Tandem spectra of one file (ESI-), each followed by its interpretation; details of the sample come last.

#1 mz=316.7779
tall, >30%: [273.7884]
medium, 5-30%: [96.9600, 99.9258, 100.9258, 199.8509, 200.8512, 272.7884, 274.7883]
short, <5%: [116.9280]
Reads as inorganic or metal-containing ion. (p = 0.80). Eluted at 7.5 min. Collision energy 30.

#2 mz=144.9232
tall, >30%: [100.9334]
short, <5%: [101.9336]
Reads as inorganic or metal-containing ion. This scan alone may not settle the call. (p = 0.78). Eluted at 7.5 min. Collision energy 30.

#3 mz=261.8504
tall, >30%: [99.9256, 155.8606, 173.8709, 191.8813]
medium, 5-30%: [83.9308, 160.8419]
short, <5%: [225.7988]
Reads as inorganic or metal-containing ion. (p = 0.80). Eluted at 7.5 min. Collision energy 30.

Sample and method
Organism: Mus musculus
Mass spectrometer: Thermo Orbitrap Exploris 120
Time: 8 weeks
Material: ileal contents
Strain: C57BL/6J
Dose: 0 mg/kg
Extract: 80% methanol-water
Treatment: saline control (gavage)
Project: High fluoride exposure disrupts the intestinal microbiota and induces intestinal barrier damage
